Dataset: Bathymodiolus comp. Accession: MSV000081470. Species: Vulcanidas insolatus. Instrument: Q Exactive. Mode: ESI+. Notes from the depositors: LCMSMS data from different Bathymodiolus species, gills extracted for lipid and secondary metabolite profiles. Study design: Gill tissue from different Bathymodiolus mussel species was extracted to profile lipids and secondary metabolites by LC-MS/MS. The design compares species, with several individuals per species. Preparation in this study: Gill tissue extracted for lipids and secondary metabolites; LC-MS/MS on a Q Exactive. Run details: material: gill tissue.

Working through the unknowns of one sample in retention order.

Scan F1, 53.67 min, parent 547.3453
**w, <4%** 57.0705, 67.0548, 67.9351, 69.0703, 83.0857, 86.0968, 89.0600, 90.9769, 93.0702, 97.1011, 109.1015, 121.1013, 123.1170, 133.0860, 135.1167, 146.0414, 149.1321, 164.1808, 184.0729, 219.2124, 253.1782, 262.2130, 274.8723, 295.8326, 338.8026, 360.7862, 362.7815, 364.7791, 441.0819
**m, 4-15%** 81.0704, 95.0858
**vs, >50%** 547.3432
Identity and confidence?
Low-mass fragments fit 133.0860 C6H13O3+, 123.1170 C9H15+, 121.1013 C9H13+, 109.1015 C8H13+, 97.1011 C7H13+, 95.0858 C7H11+, 93.0702 C7H9+, 89.0600 C4H9O2+, 86.0968 C5H12N+, 83.0857 C6H11+, 81.0704 C6H9+, 69.0703 C5H9+, 67.0548 C5H7+, 57.0705 C4H9+.

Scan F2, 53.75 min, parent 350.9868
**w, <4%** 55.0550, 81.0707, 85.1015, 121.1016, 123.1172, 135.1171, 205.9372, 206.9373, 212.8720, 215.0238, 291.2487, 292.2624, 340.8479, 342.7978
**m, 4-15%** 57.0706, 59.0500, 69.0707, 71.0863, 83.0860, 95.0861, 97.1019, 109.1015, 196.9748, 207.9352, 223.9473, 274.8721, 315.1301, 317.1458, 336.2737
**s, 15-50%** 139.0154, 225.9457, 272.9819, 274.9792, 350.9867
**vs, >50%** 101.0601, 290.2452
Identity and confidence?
Tentative composition C9H18Cl3NaO4P+. The selected precursor is its M+2 isotope peak.

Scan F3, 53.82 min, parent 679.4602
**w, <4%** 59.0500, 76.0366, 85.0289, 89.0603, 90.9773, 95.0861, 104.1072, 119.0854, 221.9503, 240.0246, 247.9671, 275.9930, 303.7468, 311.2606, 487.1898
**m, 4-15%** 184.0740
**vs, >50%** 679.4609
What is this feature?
Low-mass fragments fit 119.0854 C9H11+, 104.1072 C5H14NO+, 95.0861 C7H11+, 89.0603 C4H9O2+, 85.0289 C4H5O2+.
